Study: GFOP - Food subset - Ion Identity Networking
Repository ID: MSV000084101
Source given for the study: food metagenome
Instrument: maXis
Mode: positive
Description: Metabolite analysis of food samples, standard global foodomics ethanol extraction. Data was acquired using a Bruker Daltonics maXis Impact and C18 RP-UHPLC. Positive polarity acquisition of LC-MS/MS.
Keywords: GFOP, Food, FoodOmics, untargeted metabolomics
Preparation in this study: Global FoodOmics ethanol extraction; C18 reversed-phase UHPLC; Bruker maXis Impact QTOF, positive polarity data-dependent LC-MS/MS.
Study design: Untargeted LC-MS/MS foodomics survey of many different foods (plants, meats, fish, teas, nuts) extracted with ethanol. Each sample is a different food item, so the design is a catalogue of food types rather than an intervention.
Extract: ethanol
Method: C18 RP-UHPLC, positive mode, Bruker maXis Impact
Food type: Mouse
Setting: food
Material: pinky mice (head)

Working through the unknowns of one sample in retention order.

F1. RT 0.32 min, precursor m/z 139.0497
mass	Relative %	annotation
66.0349	3
68.0501	1
82.0408	4
92.0242	6
93.0449	100	C5H5N2+
94.0438	12
95.0603	17	C5H7N2+
96.0634	1
97.0394	3
97.0758	1
110.0350	37
111.0345	2
119.0347	44
120.0178	3
120.0369	6
121.0392	76	C6H5N2O+
121.0746	1
122.0427	6
137.0452	78
139.0497	23
ID: [M+H]+ of C6H6N2O2, probably Urocanic acid, O=C(O)C=Cc1cnc[nH]1. Likely class: Azoles.
Possible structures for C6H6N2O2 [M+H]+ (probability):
  Urocanic acid, O=C(O)C=Cc1cnc[nH]1: 83%
  2-(1H-pyrimidin-6-ylidene)acetic acid, O=C(O)C=C1C=CN=CN1: 6%
  none of these: 11%

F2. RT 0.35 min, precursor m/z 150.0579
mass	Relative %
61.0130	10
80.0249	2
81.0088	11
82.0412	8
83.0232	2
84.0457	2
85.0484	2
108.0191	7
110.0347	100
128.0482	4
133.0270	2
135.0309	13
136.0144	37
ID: Ion formula probably C5H12NO2S+. Some main peaks are unassigned, so the spectrum may be mixed.

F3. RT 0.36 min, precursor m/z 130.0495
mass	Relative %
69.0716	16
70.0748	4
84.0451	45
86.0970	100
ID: Ion formula probably C5H8NO3+. The call may need more than this one scan. Some main peaks are unassigned, so the spectrum may be mixed.
